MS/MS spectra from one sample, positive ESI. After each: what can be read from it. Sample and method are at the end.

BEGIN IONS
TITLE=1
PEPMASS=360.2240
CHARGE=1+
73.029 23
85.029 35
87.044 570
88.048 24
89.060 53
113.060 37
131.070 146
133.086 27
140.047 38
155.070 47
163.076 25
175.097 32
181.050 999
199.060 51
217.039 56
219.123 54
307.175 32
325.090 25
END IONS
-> Tentative composition C14H34NO9+. RT = 1.6 min.
Peak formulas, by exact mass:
  87.044 C4H7O2+
  89.060 C4H9O2+
  131.070 C6H11O3+
  155.070 C8H11O3+
  181.050 C9H9O4+

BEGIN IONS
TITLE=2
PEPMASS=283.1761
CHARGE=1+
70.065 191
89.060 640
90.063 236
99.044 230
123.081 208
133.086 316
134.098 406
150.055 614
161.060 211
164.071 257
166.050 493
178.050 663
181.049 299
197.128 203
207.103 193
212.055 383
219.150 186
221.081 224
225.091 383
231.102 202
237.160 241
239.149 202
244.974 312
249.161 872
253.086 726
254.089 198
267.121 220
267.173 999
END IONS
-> By mass alone: 134.098 C9H12N+, 89.060 C4H9O2+, 70.065 C4H8N+. Often a marker: 89.060 (polyethylene glycol unit), 70.065 (proline immonium); isomers are possible. RT = 1.6 min

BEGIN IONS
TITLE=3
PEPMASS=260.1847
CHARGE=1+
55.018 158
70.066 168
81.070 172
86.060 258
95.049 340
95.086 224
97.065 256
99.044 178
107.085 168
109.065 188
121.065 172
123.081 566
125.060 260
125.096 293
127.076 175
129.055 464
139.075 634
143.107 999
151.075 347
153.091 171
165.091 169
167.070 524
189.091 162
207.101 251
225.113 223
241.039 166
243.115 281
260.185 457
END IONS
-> Ion formula C13H26NO4+; adduct and structure open. This scan alone may not settle the call. RT = 1.6 min.
Peak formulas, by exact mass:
  55.018 C3H3O+
  81.070 C6H9+
  95.049 C6H7O+
  95.086 C7H11+
  97.065 C6H9O+
  99.044 C5H7O2+
  107.085 C8H11+
  109.065 C7H9O+
  121.065 C8H9O+
  123.081 C8H11O+
  125.060 C7H9O2+
  125.096 C8H13O+
  127.076 C7H11O2+
  129.055 C6H9O3+
  139.075 C8H11O2+
  143.107 C8H15O2+
  165.091 C10H13O2+ loss of C3H13NO2
  260.185 C13H26NO4+ (precursor)

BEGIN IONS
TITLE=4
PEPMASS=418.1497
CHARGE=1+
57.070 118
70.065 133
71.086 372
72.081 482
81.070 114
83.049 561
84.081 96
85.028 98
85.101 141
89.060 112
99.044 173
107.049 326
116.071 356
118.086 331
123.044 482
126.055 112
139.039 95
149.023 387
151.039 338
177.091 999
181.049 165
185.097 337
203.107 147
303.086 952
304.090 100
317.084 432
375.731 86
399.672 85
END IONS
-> Tentative composition C21H24NO8+. RT = 1.6 min.
Peak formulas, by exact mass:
  57.070 C4H9+
  70.065 C4H8N+
  71.086 C5H11+
  72.081 C4H10N+
  81.070 C6H9+
  83.049 C5H7O+
  84.081 C5H10N+
  85.028 C4H5O2+
  85.101 C6H13+
  89.060 C4H9O2+
  99.044 C5H7O2+
  107.049 C7H7O+
  116.071 C5H10NO2+
  118.086 C5H12NO2+
  123.044 C7H7O2+
  126.055 C6H8NO2+
  139.039 C7H7O3+
  149.023 C8H5O3+
  151.039 C8H7O3+
  177.091 C11H13O2+
  181.049 C9H9O4+
  185.097 C13H13O+
  203.107 C13H15O2+
  303.086 C16H15O6+

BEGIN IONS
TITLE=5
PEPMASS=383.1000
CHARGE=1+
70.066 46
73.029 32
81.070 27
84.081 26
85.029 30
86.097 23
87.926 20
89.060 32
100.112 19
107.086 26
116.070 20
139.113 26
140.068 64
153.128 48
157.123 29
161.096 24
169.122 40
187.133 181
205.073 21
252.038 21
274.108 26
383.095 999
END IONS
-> By mass alone: 157.123 C9H17O2+, 139.113 C9H15O+, 116.070 C5H10NO2+, 107.086 C8H11+, 100.112 C6H14N+, 89.060 C4H9O2+, 86.097 C5H12N+, 85.029 C4H5O2+, 84.081 C5H10N+, 81.070 C6H9+, 73.029 C3H5O2+, 70.066 C4H8N+. Often a marker: 89.060 (polyethylene glycol unit), 70.066 (proline immonium); isomers are possible. RT = 1.6 min

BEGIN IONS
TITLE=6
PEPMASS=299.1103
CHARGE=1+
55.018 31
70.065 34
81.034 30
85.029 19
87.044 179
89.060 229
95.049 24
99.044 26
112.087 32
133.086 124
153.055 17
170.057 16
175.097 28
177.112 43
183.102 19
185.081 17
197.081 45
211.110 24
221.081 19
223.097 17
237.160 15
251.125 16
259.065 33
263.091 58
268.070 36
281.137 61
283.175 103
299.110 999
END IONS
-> By mass alone: 89.060 C4H9O2+, 87.044 C4H7O2+, 85.029 C4H5O2+, 70.065 C4H8N+, 55.018 C3H3O+. Often a marker: 89.060 (polyethylene glycol unit); isomers are possible. RT = 1.6 min

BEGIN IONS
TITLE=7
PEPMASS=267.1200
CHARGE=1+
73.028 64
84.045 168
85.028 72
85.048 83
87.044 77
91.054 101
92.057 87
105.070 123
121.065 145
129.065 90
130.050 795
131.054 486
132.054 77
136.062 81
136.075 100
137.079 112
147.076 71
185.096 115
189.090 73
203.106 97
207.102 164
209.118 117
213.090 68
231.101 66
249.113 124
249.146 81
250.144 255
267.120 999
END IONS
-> Tentative composition C12H20NaO5+. This scan alone may not settle the call. RT = 1.6 min

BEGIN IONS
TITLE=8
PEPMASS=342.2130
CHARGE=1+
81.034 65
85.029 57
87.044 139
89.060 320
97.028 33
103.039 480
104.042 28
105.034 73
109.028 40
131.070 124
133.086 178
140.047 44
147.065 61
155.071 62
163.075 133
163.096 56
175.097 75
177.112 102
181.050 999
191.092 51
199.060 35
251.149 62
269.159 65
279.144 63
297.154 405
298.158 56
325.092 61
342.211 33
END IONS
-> Tentative composition C14H32NO8+. RT = 1.6 min.
Peak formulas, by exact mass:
  81.034 C5H5O+
  85.029 C4H5O2+
  87.044 C4H7O2+
  89.060 C4H9O2+
  103.039 C4H7O3+
  105.034 C7H5O+
  109.028 C6H5O2+
  131.070 C6H11O3+
  133.086 C6H13O3+
  147.065 C6H11O4+
  155.071 C8H11O3+
  163.075 C10H11O2+
  163.096 C7H15O4+
  175.097 C8H15O4+
  177.112 C8H17O4+
  181.050 C9H9O4+
  251.149 C11H23O6+ loss of C3H9NO2
  269.159 C11H25O7+ loss of C3H7NO
  279.144 C12H23O7+ loss of C2H9NO
  297.154 C12H25O8+ loss of C2H7N
  342.211 C14H32NO8+ (precursor)

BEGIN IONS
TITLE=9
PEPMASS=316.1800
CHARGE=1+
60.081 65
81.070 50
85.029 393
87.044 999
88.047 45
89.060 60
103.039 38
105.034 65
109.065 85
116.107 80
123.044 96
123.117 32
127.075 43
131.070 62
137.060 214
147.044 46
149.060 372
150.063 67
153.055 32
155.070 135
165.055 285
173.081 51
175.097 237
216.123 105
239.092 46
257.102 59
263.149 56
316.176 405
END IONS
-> By mass alone: 89.060 C4H9O2+, 87.044 C4H7O2+, 85.029 C4H5O2+, 60.081 C3H10N+. Often a marker: 85.029 (the acylcarnitine marker); isomers are possible. RT = 1.5 min

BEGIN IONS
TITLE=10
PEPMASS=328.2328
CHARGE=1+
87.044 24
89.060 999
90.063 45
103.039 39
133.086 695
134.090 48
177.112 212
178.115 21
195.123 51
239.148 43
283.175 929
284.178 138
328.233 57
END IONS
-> Tentatively CCOCCOCCOCCOCCOCCOCCO (C14H30O7, [M+NH4]+). RT = 1.6 min.
Peak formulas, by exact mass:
  89.060 C4H9O2+
  133.086 C6H13O3+
  177.112 C8H17O4+
  195.123 C8H19O5+
  239.148 C10H23O6+ loss of C4H11NO
  283.175 C12H27O7+ loss of C2H7N
  328.233 C14H34NO7+ (precursor)
Structure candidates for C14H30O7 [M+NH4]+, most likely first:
  CCOCCOCCOCCOCCOCCOCCO (0.63)
  other (0.37)

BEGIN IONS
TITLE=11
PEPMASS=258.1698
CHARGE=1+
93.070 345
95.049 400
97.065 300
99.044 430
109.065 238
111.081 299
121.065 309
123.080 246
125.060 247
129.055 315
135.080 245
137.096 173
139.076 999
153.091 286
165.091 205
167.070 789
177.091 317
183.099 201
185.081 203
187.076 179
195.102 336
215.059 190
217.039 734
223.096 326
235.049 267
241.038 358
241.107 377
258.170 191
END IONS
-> Ion C13H24NO4+, likely [M+NH4]+ of C13H20O4; structure open. RT = 1.6 min.
Peak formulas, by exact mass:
  93.070 C7H9+
  95.049 C6H7O+
  97.065 C6H9O+
  99.044 C5H7O2+
  109.065 C7H9O+
  111.081 C7H11O+
  121.065 C8H9O+
  123.080 C8H11O+
  125.060 C7H9O2+
  129.055 C6H9O3+
  135.080 C9H11O+
  137.096 C9H13O+
  139.076 C8H11O2+
  153.091 C9H13O2+
  165.091 C10H13O2+ loss of C3H11NO2
  177.091 C11H13O2+ loss of C2H11NO2
  185.081 C9H13O4+ loss of C4H11N
  195.102 C11H15O3+ loss of C2H9NO
  258.170 C13H24NO4+ (precursor)

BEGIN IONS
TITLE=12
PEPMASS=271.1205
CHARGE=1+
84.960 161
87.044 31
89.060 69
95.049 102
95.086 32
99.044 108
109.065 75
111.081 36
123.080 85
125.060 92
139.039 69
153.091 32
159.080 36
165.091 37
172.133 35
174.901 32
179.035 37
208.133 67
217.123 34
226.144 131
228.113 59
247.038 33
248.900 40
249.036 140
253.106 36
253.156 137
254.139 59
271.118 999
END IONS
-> Precursor loses HNCO to 228.113. By mass alone: 95.086 C7H11+, 89.060 C4H9O2+, 87.044 C4H7O2+. Often a marker: 89.060 (polyethylene glycol unit); isomers are possible. RT = 1.6 min

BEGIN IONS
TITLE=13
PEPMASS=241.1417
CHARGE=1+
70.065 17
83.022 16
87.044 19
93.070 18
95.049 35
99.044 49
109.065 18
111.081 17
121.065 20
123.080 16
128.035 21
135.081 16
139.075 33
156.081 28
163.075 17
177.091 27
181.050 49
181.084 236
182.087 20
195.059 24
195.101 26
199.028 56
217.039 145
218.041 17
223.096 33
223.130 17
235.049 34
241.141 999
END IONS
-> Precursor loses C2H6O to 195.101. By mass alone: 93.070 C7H9+, 87.044 C4H7O2+, 70.065 C4H8N+. RT = 1.7 min

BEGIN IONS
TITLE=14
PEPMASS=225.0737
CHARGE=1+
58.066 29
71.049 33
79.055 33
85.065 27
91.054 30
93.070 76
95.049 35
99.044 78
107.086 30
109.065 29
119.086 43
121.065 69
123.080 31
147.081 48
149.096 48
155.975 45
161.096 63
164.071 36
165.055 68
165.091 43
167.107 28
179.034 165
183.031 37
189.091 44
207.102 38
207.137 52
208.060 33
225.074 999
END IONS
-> Tentative composition C9H14NaO5+. This scan alone may not settle the call. RT = 1.6 min

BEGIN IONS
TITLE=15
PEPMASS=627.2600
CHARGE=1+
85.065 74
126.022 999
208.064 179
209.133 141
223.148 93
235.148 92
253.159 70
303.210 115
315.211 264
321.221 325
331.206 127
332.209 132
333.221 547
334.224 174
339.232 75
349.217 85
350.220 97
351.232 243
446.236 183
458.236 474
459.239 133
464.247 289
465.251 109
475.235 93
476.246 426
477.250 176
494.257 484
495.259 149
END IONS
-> Ion C26H47N2O11S2+, likely [M+NH4]+ of C26H43NO11S2; structure open. RT = 1.6 min.
Peak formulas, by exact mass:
  85.065 C5H9O+
  126.022 C2H8NO3S+
  208.064 C7H14NO4S+
  494.257 C22H40NO11+

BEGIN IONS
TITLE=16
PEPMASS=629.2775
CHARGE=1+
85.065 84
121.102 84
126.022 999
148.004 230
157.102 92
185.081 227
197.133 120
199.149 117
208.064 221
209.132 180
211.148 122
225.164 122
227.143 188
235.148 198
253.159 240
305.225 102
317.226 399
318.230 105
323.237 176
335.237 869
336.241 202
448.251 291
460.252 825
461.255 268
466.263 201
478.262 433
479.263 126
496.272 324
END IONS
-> Tentative composition C26H49N2O11S2+. RT = 1.6 min.
Peak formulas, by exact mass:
  85.065 C5H9O+
  121.102 C9H13+
  126.022 C2H8NO3S+
  157.102 C12H13+
  185.081 C9H13O4+
  197.133 C15H17+
  199.149 C15H19+
  208.064 C7H14NO4S+
  211.148 C16H19+
  225.164 C17H21+
  227.143 C16H19O+
  448.251 C25H38NO4S+

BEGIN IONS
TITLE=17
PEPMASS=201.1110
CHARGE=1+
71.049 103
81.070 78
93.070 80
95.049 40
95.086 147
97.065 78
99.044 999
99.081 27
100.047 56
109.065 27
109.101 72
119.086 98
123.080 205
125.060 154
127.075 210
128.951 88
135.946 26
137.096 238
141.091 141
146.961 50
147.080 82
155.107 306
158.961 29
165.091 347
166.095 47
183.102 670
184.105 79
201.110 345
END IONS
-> Ion C10H17O4+, likely [M+H]+ of C10H16O4; structure open. This scan alone may not settle the call. RT = 1.5 min.
Peak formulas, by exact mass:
  71.049 C4H7O+
  81.070 C6H9+
  93.070 C7H9+
  95.086 C7H11+
  97.065 C6H9O+
  99.044 C5H7O2+
  109.101 C8H13+ loss of C2H4O4
  119.086 C9H11+ loss of CH6O4
  123.080 C8H11O+ loss of C2H6O3
  125.060 C7H9O2+ loss of C3H8O2
  127.075 C7H11O2+ loss of C3H6O2
  137.096 C9H13O+ loss of CH2O2 + H2O
  141.091 C8H13O2+ loss of C2H4O2
  147.080 C10H11O+ loss of 3 H2O
  155.107 C9H15O2+ loss of CH2O2
  165.091 C10H13O2+ loss of 2 H2O
  183.102 C10H15O3+ loss of H2O
Structure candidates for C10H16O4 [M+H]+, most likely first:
  6,9-dioxo-decanoic acid, CC(=O)CCC(=O)CCCCC(=O)O (0.26)
  other (0.74)

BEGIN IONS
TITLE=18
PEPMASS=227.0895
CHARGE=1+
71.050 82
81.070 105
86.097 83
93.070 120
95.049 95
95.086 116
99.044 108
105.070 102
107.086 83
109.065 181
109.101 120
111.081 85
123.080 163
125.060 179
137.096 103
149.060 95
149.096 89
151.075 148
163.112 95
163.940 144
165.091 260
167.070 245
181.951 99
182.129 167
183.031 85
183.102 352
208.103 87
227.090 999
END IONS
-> By mass alone: 109.101 C8H13+, 95.086 C7H11+, 93.070 C7H9+, 81.070 C6H9+. RT = 1.5 min

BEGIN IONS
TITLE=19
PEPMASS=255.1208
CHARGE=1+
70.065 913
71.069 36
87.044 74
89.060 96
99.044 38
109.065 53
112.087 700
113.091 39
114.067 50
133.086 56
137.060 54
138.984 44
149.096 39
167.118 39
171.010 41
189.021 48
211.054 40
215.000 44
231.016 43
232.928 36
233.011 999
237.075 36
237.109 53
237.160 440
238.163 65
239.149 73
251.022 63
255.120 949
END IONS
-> By mass alone: 89.060 C4H9O2+, 87.044 C4H7O2+, 70.065 C4H8N+. Often a marker: 70.065 (proline immonium); isomers are possible. RT = 1.6 min

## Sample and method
Sample origin: Homo sapiens
Instrument: Q Exactive
Study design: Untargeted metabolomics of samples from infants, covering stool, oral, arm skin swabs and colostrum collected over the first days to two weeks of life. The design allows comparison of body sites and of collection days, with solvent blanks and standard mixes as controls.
Material: feces
Method: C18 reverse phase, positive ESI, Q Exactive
Extract: ethanol-water (9:1)
Time: day 2
